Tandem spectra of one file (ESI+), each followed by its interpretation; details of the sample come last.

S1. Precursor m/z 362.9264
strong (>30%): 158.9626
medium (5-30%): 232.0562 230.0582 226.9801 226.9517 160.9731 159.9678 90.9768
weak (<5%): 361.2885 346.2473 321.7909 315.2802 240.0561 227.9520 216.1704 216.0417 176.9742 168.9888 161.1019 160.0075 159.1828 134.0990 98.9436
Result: Likely inorganic or metal-containing ion. Confidence 0.80. It comes off at 787 s.

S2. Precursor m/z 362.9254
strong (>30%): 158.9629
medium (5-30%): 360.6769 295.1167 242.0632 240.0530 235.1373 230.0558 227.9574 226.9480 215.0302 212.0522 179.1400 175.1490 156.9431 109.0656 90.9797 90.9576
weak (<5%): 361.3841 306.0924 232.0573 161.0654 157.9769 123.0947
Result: Likely inorganic or metal-containing ion. Confidence 0.80. It comes off at 754 s.

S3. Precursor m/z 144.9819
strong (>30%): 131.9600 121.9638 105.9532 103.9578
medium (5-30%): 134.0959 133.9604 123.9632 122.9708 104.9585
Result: Likely inorganic or metal-containing ion. Confidence 0.80. It comes off at 743 s.

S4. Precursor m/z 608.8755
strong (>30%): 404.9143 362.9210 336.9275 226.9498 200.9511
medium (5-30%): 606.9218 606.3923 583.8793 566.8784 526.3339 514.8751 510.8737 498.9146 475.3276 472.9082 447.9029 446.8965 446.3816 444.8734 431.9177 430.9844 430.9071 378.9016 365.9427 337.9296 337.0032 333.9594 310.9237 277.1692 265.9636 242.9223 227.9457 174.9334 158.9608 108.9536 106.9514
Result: Likely inorganic or metal-containing ion. A better scan would help confirm this. Confidence 0.73. It comes off at 790 s.

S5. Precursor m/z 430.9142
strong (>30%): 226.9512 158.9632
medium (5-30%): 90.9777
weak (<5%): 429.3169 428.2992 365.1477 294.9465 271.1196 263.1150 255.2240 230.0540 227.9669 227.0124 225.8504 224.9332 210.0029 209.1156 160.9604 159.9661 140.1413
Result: Likely inorganic or metal-containing ion. Confidence 0.80. It comes off at 757 s.

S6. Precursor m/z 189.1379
strong (>30%): 134.0959 [C9H12N+ (loss of C3H5N)]
medium (5-30%): 187.1232 176.1438 175.1336 175.0915 174.1132 173.1106 172.1127 [C12H14N+ (loss of NH3)] 161.1195 160.1005 149.1189 145.0892 134.0690 115.0611
Result: Ion C12H17N2+, likely [M+H]+ of C12H16N2; structure open. Confidence 0.71. It comes off at 758 s.
Structure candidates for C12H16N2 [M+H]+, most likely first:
- Ipidacrine, Nc1c2c(nc3c1CCC3)CCCC2, p=44%
- Cn1c2c(c(=N)c3c1CCC3)CCC2, p=9%
- Cc1ccc(C)c2c1N1CCN2CC1, p=6%
- something else, p=41%

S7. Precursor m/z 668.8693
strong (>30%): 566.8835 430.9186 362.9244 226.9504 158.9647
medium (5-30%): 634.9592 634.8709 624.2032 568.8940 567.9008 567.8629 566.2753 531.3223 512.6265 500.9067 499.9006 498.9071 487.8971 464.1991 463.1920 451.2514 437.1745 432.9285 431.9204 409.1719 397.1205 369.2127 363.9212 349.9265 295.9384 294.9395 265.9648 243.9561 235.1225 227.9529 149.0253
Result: Likely inorganic or metal-containing ion. Confidence 0.80. It comes off at 769 s.

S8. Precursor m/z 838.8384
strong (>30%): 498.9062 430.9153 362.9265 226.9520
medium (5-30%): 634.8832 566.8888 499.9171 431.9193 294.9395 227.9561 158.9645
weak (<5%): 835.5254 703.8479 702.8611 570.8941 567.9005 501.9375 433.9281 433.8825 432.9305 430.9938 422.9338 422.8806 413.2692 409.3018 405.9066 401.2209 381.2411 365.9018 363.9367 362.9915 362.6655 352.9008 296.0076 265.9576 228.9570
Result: Reads as salt cluster ion (C12H8O20F6Na11+). Confidence 0.92. It comes off at 772 s.

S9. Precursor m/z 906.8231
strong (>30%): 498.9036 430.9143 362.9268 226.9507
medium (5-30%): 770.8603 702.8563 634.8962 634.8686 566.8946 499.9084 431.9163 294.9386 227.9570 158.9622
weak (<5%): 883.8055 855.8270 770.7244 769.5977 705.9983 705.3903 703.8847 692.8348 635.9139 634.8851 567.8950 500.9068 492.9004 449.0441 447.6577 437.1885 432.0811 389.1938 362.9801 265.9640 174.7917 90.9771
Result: Reads as salt cluster ion (C13H13O26Na14+). Confidence 0.64. It comes off at 756 s.

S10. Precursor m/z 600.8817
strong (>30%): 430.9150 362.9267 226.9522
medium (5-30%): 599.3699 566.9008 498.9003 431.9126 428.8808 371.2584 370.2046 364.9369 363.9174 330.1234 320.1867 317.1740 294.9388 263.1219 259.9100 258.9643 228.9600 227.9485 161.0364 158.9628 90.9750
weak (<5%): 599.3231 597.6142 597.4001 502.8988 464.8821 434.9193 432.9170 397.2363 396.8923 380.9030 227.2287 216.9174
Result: Likely inorganic or metal-containing ion. Confidence 0.80. It comes off at 781 s.

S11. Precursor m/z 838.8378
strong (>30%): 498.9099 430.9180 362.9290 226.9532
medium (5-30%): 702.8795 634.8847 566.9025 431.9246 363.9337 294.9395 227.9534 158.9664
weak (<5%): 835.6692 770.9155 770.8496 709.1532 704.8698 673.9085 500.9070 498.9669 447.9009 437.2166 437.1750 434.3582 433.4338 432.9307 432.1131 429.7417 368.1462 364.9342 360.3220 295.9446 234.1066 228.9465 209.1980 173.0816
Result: Reads as salt cluster ion (C12H12O24Na13+). A better scan would help confirm this. Confidence 0.70. It comes off at 739 s.

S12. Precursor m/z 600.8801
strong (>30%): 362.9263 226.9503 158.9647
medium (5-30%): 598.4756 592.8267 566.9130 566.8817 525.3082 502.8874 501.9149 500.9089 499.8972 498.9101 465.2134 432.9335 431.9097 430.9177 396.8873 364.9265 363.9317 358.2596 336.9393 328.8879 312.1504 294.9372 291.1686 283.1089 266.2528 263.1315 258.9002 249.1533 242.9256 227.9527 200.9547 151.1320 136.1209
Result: Likely inorganic or metal-containing ion. Confidence 0.80. It comes off at 748 s.

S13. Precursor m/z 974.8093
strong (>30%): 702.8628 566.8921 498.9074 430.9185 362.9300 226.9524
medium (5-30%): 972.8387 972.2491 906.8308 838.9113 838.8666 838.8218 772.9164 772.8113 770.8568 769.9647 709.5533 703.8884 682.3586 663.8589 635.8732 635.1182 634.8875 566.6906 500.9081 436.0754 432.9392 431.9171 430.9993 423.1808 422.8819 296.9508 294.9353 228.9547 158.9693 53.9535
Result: Ion formula probably C63H108NO6+. A better scan would help confirm this. Some main peaks are unassigned, so the spectrum may be mixed. It comes off at 741 s.

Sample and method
Source given for the study: Scleractinia
Mass spectrometer: maXis
Preparation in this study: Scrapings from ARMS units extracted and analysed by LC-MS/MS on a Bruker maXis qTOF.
Run details: material: ARMS unit scrapings; setting: coral reef with pH gradient, Papua New Guinea; method: maXis qTOF LC-MS
Dataset: Papua New Guinea pH gradient ARMS
